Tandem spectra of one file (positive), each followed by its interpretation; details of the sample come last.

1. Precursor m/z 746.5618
m/z=89.0602, I=999 "C4H9O2+"
m/z=133.0859, I=582 "C6H13O3+"
m/z=117.0916, I=137 "C6H13O2+"
m/z=87.0446, I=122 "C4H7O2+"
m/z=104.1077, I=95
m/z=85.1017, I=89 "C6H13+"
m/z=177.1126, I=87 "C8H17O4+"
m/z=746.5589, I=83 "C37H80NO13+ (precursor)"
m/z=663.2532, I=75
m/z=91.0551, I=74 "C7H7+"
m/z=111.1173, I=71 "C8H15+"
m/z=271.2623, I=70
m/z=370.8152, I=60
m/z=131.0704, I=60 "C6H11O3+"
m/z=83.0862, I=52 "C6H11+"
m/z=214.0476, I=51
m/z=97.1022, I=50 "C7H13+"
m/z=145.1019, I=49 "C11H13+"
Result: Likely formula C37H76O13 ([M+NH4]+, ion C37H80NO13+). Estimated probability 0.75. It comes off at 11.0 min.
Ranked candidates for C37H76O13 [M+NH4]+: 37% CCCCCCCCCCCCCOCCOCCOCCOCCOCCOCCOCCOCCOCCOCCOCCOCCO | 4% CC(C)CCCCCCCCCCOCCOCCOCCOCCOCCOCCOCCOCCOCCOCCOCCOCCO | 59% not listed

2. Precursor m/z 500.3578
m/z=500.3582, I=999 "C27H50NO7+ (precursor)"
m/z=93.0703, I=120 "C7H9+"
m/z=95.0861, I=120 "C7H11+"
m/z=133.1013, I=113 "C10H13+"
m/z=81.0704, I=112 "C6H9+"
m/z=107.0859, I=100 "C8H11+"
m/z=105.0702, I=89 "C8H9+"
m/z=119.0858, I=89 "C9H11+"
m/z=465.2030, I=81
m/z=157.1012, I=80 "C12H13+"
m/z=95.0495, I=78 "C6H7O+"
m/z=91.0547, I=78 "C7H7+"
m/z=109.0651, I=74 "C7H9O+"
m/z=145.1012, I=71 "C11H13+"
m/z=109.1013, I=70 "C8H13+"
m/z=79.0548, I=67 "C6H7+"
m/z=123.0806, I=67 "C8H11O+"
m/z=121.1016, I=66 "C9H13+"
Result: Likely formula C27H46O7 ([M+NH4]+, ion C27H50NO7+). Estimated probability 0.87. It comes off at 10.0 min.

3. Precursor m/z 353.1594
m/z=321.1346, I=999 "C17H21O6+ loss of CH4O"
m/z=215.1068, I=791 "C14H15O2+"
m/z=261.1118, I=657
m/z=275.1277, I=650 "C16H19O4+ loss of C2H6O3"
m/z=243.1013, I=603
m/z=173.0960, I=549 "C12H13O+"
m/z=233.1169, I=548
m/z=201.0910, I=511 "C13H13O2+"
m/z=187.1118, I=490 "C13H15O+"
m/z=353.1586, I=479 "C18H25O7+ (precursor)"
m/z=219.1011, I=396
m/z=247.1324, I=386
m/z=293.1383, I=386 "C16H21O5+ loss of C2H4O2"
m/z=119.0857, I=380 "C9H11+"
m/z=303.1227, I=379 "C17H19O5+ loss of CH6O2"
m/z=145.1011, I=366 "C11H13+"
m/z=159.0804, I=341 "C11H11O+"
m/z=257.1174, I=341 "C16H17O3+ loss of C2H8O4"
Result: Likely formula C18H24O7 ([M+H]+, ion C18H25O7+). Estimated probability 0.88. It comes off at 7.6 min.

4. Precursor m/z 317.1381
m/z=317.1387, I=999 "C18H21O5+ (precursor)"
m/z=285.1490, I=154
m/z=183.0288, I=144 "C8H7O5+"
m/z=257.1541, I=126
m/z=239.1427, I=94
m/z=243.1377, I=88 "C16H19O2+ loss of C2H2O3"
m/z=299.2012, I=85
m/z=95.0860, I=83 "C7H11+"
m/z=153.0912, I=80 "C9H13O2+"
m/z=107.0858, I=77 "C8H11+"
m/z=197.1325, I=75 "C15H17+"
m/z=105.0703, I=71 "C8H9+"
m/z=299.1282, I=70 "C18H19O4+ loss of H2O"
m/z=257.1178, I=70 "C16H17O3+ loss of C2H4O2"
m/z=211.1484, I=70 "C16H19+"
m/z=133.1012, I=67 "C10H13+"
m/z=119.0858, I=67 "C9H11+"
m/z=93.0704, I=66 "C7H9+"
Result: Ion formula C18H21O5+; adduct and structure open. Possibly formed in the source. Estimated probability 0.94. It comes off at 10.0 min.

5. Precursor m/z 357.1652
m/z=357.1666, I=999 "C16H25N2O7+ (precursor)"
m/z=310.1156, I=164
m/z=297.1447, I=130 "C14H21N2O5+ loss of C2H4O2"
m/z=282.1210, I=118 "C13H18N2O5+•"
m/z=311.1243, I=112 "C14H19N2O6+ loss of C2H6O"
m/z=283.1286, I=111
m/z=251.1029, I=65 "C12H15N2O4+"
m/z=340.1048, I=46
m/z=342.1423, I=45 "C15H22N2O7+•"
m/z=322.0945, I=39
m/z=339.1195, I=38
m/z=279.0983, I=32 "C13H15N2O5+ loss of C3H10O2"
m/z=294.0981, I=32 "C14H16NO6+ loss of C2H9NO"
m/z=325.1377, I=30
m/z=209.0917, I=29
m/z=265.1185, I=29 "C13H17N2O4+ loss of C3H8O3"
m/z=339.1542, I=28
m/z=219.0798, I=26
Result: Best ion formula, uncertain: C16H25N2O7+. Estimated probability 0.55. It comes off at 2.5 min.

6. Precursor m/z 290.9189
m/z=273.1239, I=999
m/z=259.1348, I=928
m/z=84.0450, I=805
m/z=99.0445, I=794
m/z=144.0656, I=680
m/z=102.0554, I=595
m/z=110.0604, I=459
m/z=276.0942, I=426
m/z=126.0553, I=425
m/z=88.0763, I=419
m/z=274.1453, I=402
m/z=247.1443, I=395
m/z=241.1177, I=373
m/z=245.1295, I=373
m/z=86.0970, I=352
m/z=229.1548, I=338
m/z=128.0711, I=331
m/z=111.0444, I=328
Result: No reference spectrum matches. No confident formula. Small ions: 88.0763 C4H10NO+, 86.0970 C5H12N+, 84.0450 C4H6NO+. It comes off at 0.6 min.

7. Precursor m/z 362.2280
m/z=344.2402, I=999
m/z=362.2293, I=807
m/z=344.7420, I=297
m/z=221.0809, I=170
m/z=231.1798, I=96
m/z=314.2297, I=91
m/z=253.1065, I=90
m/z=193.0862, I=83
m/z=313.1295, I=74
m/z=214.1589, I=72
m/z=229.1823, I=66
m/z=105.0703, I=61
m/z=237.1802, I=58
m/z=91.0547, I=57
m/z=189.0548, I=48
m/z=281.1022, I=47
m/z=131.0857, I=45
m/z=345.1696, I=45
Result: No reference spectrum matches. No confident formula. Small ions: 105.0703 C8H9+, 91.0547 C7H7+. It comes off at 7.8 min.

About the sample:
Source given for the study: environmental samples
MS platform: Q Exactive
Sample: extract: solid-phase extraction, PPL cartridge; material: seawater dissolved organic matter; setting: California Current Ecosystem, open ocean
Title: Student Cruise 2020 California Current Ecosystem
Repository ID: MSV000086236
